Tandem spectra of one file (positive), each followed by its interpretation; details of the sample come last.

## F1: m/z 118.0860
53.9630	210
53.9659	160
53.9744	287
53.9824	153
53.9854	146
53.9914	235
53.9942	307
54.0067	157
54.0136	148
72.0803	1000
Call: The ion is C5H12NO2+. Much of the strong signal is not assigned to this ion. RT = 246 s

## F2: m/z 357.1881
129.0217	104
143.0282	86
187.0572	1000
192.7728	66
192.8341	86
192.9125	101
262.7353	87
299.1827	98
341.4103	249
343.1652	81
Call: Ion formula probably C16H30NaO7+. Estimated probability 0.54. RT = 544 s.
Peak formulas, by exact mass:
- 187.0572: C6H12NaO5+
- 299.1827: C14H28NaO5+ (loss of C2H2O2)

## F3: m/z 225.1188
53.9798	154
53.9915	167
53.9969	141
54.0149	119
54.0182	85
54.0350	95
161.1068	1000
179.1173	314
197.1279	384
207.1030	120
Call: Unassigned. RT = 369 s

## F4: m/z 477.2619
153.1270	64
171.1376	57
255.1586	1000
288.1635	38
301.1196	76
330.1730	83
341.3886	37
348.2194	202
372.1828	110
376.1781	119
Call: Precursor loses C5H7NO3 to 348.2194. RT = 447 s

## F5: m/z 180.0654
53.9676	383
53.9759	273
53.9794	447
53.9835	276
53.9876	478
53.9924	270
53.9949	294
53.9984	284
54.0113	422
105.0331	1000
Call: Tentatively Hippuric acid, O=C(O)CNC(=O)c1ccccc1 or a related isomer (C9H9NO3, [M+H]+). Much of the strong signal is not assigned to this ion. RT = 720 s

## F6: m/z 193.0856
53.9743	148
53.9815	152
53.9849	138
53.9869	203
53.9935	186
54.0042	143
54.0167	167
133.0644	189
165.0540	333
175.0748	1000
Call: The ion is C11H13O3+. Much of the strong signal is not assigned to this ion. RT = 267 s

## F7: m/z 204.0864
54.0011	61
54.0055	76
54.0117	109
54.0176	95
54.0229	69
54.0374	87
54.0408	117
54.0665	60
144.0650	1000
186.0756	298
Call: C8H14NO5+; most likely C8H13NO5 as [M+H]+. No structure assigned. Estimated probability 0.82. RT = 102 s.
Peak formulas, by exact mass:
- 144.0650: C6H10NO3+ (loss of C2H4O2)
- 186.0756: C8H12NO4+ (loss of H2O)

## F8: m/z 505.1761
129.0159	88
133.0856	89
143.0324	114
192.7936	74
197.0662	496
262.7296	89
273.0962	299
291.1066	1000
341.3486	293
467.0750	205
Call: Ion formula probably C18H33O16+. Estimated probability 0.85. RT = 212 s.
Peak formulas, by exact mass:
- 133.0856: C6H13O3+
- 273.0962: C12H17O7+
- 291.1066: C12H19O8+

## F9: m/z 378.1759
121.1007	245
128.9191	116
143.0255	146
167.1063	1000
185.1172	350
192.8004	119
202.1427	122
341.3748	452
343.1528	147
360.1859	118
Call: C16H28NO9+; most likely C16H24O9 as [M+NH4]+. No structure assigned. Estimated probability 0.76. RT = 376 s.
Peak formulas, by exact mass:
- 121.1007: C9H13+
- 167.1063: C10H15O2+
- 185.1172: C10H17O3+
- 202.1427: C10H20NO3+

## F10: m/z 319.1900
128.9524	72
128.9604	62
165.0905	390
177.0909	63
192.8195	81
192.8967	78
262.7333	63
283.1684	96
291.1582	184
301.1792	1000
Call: C19H27O4+; most likely C19H26O4 as [M+H]+. No structure assigned. Estimated probability 0.74. RT = 503 s.
Peak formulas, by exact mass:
- 165.0905: C10H13O2+
- 177.0909: C11H13O2+
- 283.1684: C19H23O2+ (loss of 2 H2O)
- 291.1582: C17H23O4+ (loss of C2H4)
- 301.1792: C19H25O3+ (loss of H2O)

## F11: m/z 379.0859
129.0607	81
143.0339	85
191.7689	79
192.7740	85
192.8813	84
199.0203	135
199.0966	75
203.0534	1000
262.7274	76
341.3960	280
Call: Precursor loses C6H8O6 to 203.0534. RT = 150 s

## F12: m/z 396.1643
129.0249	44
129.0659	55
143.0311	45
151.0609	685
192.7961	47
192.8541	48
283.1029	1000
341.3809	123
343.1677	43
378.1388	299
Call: No confident match or formula. RT = 107 s

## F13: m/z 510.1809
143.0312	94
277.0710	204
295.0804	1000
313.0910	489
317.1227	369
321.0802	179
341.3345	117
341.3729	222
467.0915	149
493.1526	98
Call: C20H32NO14+; most likely C20H28O14 as [M+NH4]+. No structure assigned. Much of the strong signal is not assigned to this ion. RT = 111 s

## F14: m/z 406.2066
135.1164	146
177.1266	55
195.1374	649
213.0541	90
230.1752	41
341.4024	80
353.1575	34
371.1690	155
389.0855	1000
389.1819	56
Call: Ion formula probably C18H32NO9+. Much of the strong signal is not assigned to this ion. RT = 397 s

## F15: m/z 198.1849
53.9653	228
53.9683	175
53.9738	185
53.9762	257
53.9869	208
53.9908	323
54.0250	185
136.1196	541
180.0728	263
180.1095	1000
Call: Ion formula probably C12H24NO+. Much of the strong signal is not assigned to this ion. RT = 314 s

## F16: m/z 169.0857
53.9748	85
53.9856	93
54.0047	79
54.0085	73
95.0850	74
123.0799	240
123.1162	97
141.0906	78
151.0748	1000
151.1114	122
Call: C9H13O3+; most likely C9H12O3 as [M+H]+. No structure assigned. Estimated probability 0.84. RT = 354 s.
Peak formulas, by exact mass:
- 95.0850: C7H11+ (loss of C2H2O3)
- 123.0799: C8H11O+ (loss of CH2O2)
- 141.0906: C8H13O2+ (loss of CO)
- 151.0748: C9H11O2+ (loss of H2O)

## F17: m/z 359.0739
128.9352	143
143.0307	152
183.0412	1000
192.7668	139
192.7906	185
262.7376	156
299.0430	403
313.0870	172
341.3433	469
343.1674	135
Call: Precursor loses C6H8O6 to 183.0412. RT = 250 s

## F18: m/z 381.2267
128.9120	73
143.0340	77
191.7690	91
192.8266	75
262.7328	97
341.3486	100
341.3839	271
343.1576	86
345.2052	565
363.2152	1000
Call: Ion formula probably C21H33O6+. Estimated probability 0.89. RT = 382 s.
Peak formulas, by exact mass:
- 345.2052: C21H29O4+ (loss of 2 H2O)
- 363.2152: C21H31O5+ (loss of H2O)

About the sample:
Organism or sample type: Homo sapiens
MS platform: LTQ Orbitrap
Sample: method: positive ionization, DDA, LTQ Orbitrap; material: urine; time: 120 min; treatment: bilberry (Vaccinium myrtillus) supplement
Project: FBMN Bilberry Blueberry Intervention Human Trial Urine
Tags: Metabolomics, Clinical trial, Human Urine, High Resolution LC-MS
